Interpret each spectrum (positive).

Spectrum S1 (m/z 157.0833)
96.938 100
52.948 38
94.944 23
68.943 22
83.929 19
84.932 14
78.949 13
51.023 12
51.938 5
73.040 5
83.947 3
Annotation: Likely inorganic or metal-containing ion. Confidence 0.80.

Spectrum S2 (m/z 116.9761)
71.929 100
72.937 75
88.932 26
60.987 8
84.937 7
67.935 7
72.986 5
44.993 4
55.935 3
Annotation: Likely inorganic or metal-containing ion. Confidence 0.80.

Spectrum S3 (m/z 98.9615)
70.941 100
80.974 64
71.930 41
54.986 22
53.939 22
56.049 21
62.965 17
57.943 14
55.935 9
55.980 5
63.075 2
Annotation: Likely inorganic or metal-containing ion. Confidence 0.80.

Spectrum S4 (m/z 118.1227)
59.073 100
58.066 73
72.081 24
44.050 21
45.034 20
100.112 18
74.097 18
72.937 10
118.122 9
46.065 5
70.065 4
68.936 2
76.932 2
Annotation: Likely N,N-Diethylethanolamine, CCN(CC)CCO (C6H15NO, [M+H]+). Confidence 0.80.
Peaks: 118.122 = C6H16NO+ precursor; 100.112 = C6H14N+; 74.097 = C4H12N+; 72.081 = C4H10N+; 58.066 = C3H8N+; 46.065 = C2H8N+; 44.050 = C2H6N+
Possible structures for C6H15NO [M+H]+ (probability): 80% N,N-Diethylethanolamine, CCN(CC)CCO; 20% none of these

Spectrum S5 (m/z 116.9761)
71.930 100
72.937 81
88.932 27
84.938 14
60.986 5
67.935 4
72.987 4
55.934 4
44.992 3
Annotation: Likely inorganic or metal-containing ion. Confidence 0.80.

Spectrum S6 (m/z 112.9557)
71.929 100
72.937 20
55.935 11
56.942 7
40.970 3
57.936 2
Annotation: Likely inorganic or metal-containing ion. Confidence 0.80.

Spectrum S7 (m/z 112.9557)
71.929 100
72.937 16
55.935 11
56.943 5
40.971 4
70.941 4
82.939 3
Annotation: Likely inorganic or metal-containing ion. Confidence 0.80.

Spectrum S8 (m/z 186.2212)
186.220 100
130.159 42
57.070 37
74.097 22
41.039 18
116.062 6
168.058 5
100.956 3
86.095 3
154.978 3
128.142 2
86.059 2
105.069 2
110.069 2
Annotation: Ion formula probably C12H28N+. This spectrum alone may not be enough to confirm it. Confidence 0.84.
Peaks: 186.220 = C12H28N+ precursor; 130.159 = C8H20N+; 128.142 = C8H18N+; 86.095 = C5H12N+; 74.097 = C4H12N+; 57.070 = C4H9+; 41.039 = C3H5+

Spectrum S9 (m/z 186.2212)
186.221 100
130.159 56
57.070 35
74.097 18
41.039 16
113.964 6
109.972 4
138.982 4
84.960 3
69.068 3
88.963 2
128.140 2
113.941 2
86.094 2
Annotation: Ion formula probably C12H28N+. This spectrum alone may not be enough to confirm it. Confidence 0.84.
Peaks: 186.221 = C12H28N+ precursor; 130.159 = C8H20N+; 74.097 = C4H12N+; 57.070 = C4H9+; 41.039 = C3H5+

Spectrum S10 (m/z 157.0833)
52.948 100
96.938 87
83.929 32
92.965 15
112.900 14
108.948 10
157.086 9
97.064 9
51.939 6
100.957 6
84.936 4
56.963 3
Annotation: Likely inorganic or metal-containing ion. Confidence 0.80.

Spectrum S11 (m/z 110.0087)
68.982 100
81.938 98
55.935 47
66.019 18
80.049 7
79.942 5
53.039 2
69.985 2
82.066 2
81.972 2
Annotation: Likely inorganic or metal-containing ion. Confidence 0.80.

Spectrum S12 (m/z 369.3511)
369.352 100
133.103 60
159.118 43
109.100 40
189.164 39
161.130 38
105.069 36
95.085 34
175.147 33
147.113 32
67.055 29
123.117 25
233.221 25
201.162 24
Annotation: Ion formula C27H45+; adduct and structure open.

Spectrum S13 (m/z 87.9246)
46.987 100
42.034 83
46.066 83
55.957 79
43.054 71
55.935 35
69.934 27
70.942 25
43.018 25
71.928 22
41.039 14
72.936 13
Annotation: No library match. No confident formula.

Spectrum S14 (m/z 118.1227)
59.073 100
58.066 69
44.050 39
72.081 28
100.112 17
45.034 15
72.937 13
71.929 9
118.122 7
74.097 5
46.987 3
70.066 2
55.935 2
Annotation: [M+H]+ of C6H15NO; best candidate, uncertain: N,N-Diethylethanolamine, CCN(CC)CCO. This spectrum alone may not be enough to confirm it. Confidence 0.55.
Peaks: 118.122 = C6H16NO+ precursor; 100.112 = C6H14N+; 74.097 = C4H12N+; 72.081 = C4H10N+; 58.066 = C3H8N+; 45.034 = C2H5O+; 44.050 = C2H6N+
Possible structures for C6H15NO [M+H]+ (probability): 55% N,N-Diethylethanolamine, CCN(CC)CCO; 45% none of these

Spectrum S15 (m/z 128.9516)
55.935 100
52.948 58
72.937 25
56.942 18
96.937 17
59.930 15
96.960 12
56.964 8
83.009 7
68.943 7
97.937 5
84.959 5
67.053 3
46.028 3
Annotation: Likely inorganic or metal-containing ion. Confidence 0.80.

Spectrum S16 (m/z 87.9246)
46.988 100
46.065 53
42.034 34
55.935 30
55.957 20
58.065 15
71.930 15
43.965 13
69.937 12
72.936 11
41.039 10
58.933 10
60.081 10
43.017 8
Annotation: Likely inorganic or metal-containing ion. Confidence 0.80.

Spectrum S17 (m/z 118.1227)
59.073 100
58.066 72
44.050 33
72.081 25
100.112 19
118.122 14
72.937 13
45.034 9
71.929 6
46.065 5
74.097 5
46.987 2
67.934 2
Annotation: Likely N,N-Diethylethanolamine, CCN(CC)CCO (C6H15NO, [M+H]+). Confidence 0.80.
Peaks: 118.122 = C6H16NO+ precursor; 100.112 = C6H14N+; 72.081 = C4H10N+; 58.066 = C3H8N+; 46.065 = C2H8N+; 45.034 = C2H5O+; 44.050 = C2H6N+
Possible structures for C6H15NO [M+H]+ (probability): 80% N,N-Diethylethanolamine, CCN(CC)CCO; 20% none of these

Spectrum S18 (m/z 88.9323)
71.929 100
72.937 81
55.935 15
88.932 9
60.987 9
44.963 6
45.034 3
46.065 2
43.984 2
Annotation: Likely inorganic or metal-containing ion. Confidence 0.80.

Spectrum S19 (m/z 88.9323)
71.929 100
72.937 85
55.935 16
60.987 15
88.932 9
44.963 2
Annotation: Likely inorganic or metal-containing ion. Confidence 0.80.

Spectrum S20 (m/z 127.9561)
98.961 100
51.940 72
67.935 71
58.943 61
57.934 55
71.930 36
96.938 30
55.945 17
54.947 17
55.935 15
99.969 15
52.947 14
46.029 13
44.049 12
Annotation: Likely inorganic or metal-containing ion. Confidence 0.80.

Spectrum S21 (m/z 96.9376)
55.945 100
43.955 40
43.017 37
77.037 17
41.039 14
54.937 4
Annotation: Likely inorganic or metal-containing ion. Confidence 0.80.

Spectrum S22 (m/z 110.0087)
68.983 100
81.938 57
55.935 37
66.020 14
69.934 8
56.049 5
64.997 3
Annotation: Likely inorganic or metal-containing ion. Confidence 0.80.

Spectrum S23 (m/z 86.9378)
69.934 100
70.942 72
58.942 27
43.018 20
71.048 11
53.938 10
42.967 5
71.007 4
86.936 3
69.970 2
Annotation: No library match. No confident formula. Mass differences fit CO to 58.942.

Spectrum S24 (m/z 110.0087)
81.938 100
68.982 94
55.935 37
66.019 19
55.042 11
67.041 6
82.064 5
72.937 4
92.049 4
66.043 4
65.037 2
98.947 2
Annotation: Likely inorganic or metal-containing ion. Confidence 0.80.

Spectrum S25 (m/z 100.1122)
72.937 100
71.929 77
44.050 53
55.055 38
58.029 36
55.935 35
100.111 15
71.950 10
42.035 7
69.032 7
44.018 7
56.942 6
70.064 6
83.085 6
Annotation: Ion C6H14N+, likely [M+H]+ of C6H13N; structure open. Some main peaks are unassigned, so the spectrum may be mixed.

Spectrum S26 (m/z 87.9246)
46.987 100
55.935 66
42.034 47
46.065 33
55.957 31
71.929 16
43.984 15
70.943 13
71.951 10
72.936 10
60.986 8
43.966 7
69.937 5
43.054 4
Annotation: Likely inorganic or metal-containing ion. Confidence 0.80.

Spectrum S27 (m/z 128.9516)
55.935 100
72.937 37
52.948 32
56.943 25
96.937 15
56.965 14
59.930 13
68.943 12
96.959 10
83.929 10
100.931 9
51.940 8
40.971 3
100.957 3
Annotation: Likely inorganic or metal-containing ion. Confidence 0.80.

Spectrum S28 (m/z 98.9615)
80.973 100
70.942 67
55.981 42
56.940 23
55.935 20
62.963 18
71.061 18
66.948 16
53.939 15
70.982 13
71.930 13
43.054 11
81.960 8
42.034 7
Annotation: Likely inorganic or metal-containing ion. Confidence 0.80.

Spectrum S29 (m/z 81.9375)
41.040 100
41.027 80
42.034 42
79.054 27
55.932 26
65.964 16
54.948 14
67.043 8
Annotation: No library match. No confident formula.

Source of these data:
Organism or sample type: Homo sapiens
MS platform: 6545 Q-TOF LC/MS
Study: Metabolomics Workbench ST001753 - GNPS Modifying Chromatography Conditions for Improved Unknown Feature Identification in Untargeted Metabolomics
